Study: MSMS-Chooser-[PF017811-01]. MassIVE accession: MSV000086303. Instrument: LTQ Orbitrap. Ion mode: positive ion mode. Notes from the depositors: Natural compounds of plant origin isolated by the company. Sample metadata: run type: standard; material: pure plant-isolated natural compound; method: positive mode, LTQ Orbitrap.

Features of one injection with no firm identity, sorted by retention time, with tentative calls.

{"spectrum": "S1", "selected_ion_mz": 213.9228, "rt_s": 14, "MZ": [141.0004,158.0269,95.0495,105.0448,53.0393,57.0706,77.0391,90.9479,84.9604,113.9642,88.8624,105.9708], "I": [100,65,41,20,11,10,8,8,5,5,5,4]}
No confident match or formula.

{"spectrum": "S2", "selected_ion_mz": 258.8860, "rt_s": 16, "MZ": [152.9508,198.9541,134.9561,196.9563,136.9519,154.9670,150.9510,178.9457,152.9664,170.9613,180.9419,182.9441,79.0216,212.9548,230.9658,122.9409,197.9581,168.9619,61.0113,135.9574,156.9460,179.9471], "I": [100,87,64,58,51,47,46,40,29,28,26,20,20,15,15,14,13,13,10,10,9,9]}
Reads as inorganic or metal-containing ion. This scan alone may not settle the call. (p = 0.78)

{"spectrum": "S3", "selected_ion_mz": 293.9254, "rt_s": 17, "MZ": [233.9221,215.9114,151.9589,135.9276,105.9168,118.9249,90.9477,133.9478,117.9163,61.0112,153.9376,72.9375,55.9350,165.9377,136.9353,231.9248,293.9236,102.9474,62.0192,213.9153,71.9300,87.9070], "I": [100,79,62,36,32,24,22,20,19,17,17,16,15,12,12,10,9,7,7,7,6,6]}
Reads as inorganic or metal-containing ion. (p = 0.65)

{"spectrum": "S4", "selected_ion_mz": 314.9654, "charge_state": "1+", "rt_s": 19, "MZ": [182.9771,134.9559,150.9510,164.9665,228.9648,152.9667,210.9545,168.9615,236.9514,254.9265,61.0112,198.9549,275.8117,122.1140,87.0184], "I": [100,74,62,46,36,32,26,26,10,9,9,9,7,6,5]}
Reads as inorganic or metal-containing ion. (p = 0.65)

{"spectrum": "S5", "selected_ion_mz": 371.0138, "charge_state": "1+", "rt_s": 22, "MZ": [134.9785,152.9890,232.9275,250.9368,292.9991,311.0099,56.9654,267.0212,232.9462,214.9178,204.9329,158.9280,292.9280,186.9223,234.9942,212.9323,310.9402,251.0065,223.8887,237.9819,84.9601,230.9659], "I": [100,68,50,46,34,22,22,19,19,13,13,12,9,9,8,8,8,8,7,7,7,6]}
Reads as inorganic or metal-containing ion. (p = 0.65)

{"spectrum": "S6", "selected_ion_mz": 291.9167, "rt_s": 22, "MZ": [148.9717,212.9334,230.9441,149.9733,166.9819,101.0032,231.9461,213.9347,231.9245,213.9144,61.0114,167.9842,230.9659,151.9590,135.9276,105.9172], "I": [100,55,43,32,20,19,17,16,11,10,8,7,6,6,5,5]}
Reads as inorganic or metal-containing ion. (p = 0.80)

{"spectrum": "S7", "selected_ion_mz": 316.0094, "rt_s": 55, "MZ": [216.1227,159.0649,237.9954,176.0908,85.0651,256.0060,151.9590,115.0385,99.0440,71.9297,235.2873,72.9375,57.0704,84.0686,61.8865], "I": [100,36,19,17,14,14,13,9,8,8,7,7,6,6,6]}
No confident match or formula.

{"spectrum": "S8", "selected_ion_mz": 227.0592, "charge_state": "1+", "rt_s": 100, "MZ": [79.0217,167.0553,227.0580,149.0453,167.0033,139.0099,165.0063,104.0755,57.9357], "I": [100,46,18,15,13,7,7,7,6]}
Candidate ion formulas, none certain: C7H15O6S+ 0.18.

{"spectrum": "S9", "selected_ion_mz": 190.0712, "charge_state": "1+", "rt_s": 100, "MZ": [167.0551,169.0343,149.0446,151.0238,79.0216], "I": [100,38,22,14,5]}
Reads as siloxane background ion. (p = 0.95)

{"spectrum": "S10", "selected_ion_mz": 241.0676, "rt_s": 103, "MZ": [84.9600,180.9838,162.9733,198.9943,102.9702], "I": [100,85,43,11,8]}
Reads as inorganic or metal-containing ion. (p = 0.80)

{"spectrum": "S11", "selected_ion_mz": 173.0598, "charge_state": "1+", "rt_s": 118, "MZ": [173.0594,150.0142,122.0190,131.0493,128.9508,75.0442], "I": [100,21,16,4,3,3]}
Mass differences fit C2H2O to 131.0493.

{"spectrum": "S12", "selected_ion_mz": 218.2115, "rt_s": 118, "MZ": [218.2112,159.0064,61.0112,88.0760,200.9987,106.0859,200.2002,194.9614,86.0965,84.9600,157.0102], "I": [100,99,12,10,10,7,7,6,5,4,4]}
The ion is C12H28NO2+. Some main peaks are unassigned, so the spectrum may be mixed.

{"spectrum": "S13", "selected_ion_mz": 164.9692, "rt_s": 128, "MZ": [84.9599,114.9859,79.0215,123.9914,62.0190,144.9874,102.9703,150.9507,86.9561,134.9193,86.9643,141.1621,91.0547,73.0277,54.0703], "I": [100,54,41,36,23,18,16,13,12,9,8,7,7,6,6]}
Reads as inorganic or metal-containing ion. This scan alone may not settle the call. (p = 0.78)

{"spectrum": "S14", "selected_ion_mz": 283.1863, "charge_state": "1+", "rt_s": 136, "MZ": [162.1121,283.1855,70.0656,144.1014,96.0810,202.2587,73.0161], "I": [100,88,24,19,8,8,6], "annotation": ["C7H16NO3+ (C4H11NO3 lost)","precursor","C4H8N+","C7H14NO2+ (C4H13NO4 lost)","C6H10N+ (C5H17NO6 lost)","",""]}
Tentatively Bis-tris propane, OCC(CO)(CO)NCCCNC(CO)(CO)CO (C11H26N2O6, [M+H]+). Class: Organonitrogen compounds. (p = 0.60).
Candidates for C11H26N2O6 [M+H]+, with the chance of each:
- 60% Bis-tris propane, OCC(CO)(CO)NCCCNC(CO)(CO)CO
- 40% other

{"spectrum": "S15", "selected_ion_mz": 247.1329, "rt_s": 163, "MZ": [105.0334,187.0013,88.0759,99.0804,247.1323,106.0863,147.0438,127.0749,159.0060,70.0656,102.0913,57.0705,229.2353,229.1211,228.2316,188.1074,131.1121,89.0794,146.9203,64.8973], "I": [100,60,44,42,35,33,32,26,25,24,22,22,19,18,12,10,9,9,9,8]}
Mass differences fit H2O to 229.1211.

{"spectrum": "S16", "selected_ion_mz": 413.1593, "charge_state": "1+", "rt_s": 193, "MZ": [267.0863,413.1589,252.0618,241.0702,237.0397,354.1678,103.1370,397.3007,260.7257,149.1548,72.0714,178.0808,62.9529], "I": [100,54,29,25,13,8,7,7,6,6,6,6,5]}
Candidate ion formulas, none certain: C23H25O7+ 0.93. Top candidate: [M+H]+ of C23H24O7. Assuming C23H25O7+: fragments: 267.0863 C13H15O6+, 241.0702 C11H13O6+, 237.0397 C11H9O6+.

{"spectrum": "S17", "selected_ion_mz": 223.0964, "rt_s": 195, "MZ": [149.0231,177.0542,62.0190,180.9836,84.9600,200.9722], "I": [100,18,18,5,4,4], "annotation": ["C8H5O3+ (C4H10O lost)","C10H9O3+ (C2H6O lost)","","","",""]}
[M+H]+ of C12H14O4, probably Diethyl phthalate, CCOC(=O)c1ccccc1C(=O)OCC. (p = 0.90).
Candidates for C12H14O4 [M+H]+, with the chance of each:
- 90% Diethyl phthalate, CCOC(=O)c1ccccc1C(=O)OCC
- 5% 3,3-diethoxy-2-benzofuran-1-one, CCOC1(OCC)OC(=O)c2ccccc21
- 5% other

{"spectrum": "S18", "selected_ion_mz": 290.2688, "charge_state": "1+", "rt_s": 205, "MZ": [290.2684,242.2479,88.0758,74.0604,58.0658,122.0807,57.0704,172.9987,125.9350], "I": [100,30,15,7,6,6,4,4,4], "annotation": ["precursor","C15H32NO+ (CH4O2 lost)","C4H10NO+","C3H8NO+","C3H8N+","C4H12NO3+ (C12H24 lost)","C4H9+","",""]}
[M+H]+ of C16H35NO3; a weak lead is N,N-bis(2-hydroxyethyl)dodecan-1-amine oxide, CCCCCCCCCCCC[N+]([O-])(CCO)CCO or something close to it. Class: Organonitrogen compounds. (p = 0.53).
Candidates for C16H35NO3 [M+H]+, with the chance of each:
- 53% N,N-bis(2-hydroxyethyl)dodecan-1-amine oxide, CCCCCCCCCCCC[N+]([O-])(CCO)CCO
- 47% other

{"spectrum": "S19", "selected_ion_mz": 537.2092, "charge_state": "1+", "rt_s": 216, "MZ": [537.2086,239.0163,205.0105,344.1941,143.1066,128.9697], "I": [100,19,16,6,5,5], "annotation": ["precursor","C8H8NaO7+","C8H6NaO5+","C19H29NaO4+•","C8H15O2+",""]}
Tentative composition C28H34NaO9+. (p = 0.89)

{"spectrum": "S20", "selected_ion_mz": 437.1958, "charge_state": "1+", "rt_s": 251, "MZ": [211.0598,437.1951,179.0336,197.0439,287.0906,255.0653], "I": [100,78,37,12,11,9], "annotation": ["C10H11O5+","precursor","C9H7O4+","C9H9O5+","C16H15O5+ (C10H14O lost)","C15H11O4+ (C11H18O2 lost)"]}
Tentative composition C26H29O6+. (p = 0.59).
Candidates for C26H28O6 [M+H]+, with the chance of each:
- 10% COC(=O)CC(c1ccc(OCc2ccc(C(C)C)cc2)cc1)c1oc(C)cc(=O)c1O (in silico)
- 90% other

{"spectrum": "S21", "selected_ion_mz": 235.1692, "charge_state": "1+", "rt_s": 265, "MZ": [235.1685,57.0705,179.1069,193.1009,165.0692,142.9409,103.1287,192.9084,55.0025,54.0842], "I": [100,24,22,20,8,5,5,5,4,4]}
[M+H]+ of C15H22O2; a weak lead is 3,5-Ditert-butyl-4-hydroxybenzaldehyde, CC(C)(C)c1cc(C=O)cc(C(C)(C)C)c1O or something close to it.

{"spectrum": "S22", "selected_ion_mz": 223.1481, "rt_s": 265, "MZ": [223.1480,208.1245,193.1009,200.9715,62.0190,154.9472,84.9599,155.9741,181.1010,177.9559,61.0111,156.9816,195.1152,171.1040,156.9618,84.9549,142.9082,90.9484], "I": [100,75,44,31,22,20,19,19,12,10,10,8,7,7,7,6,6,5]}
Tentative composition C17H19+. This spectrum alone may not be enough to confirm it.
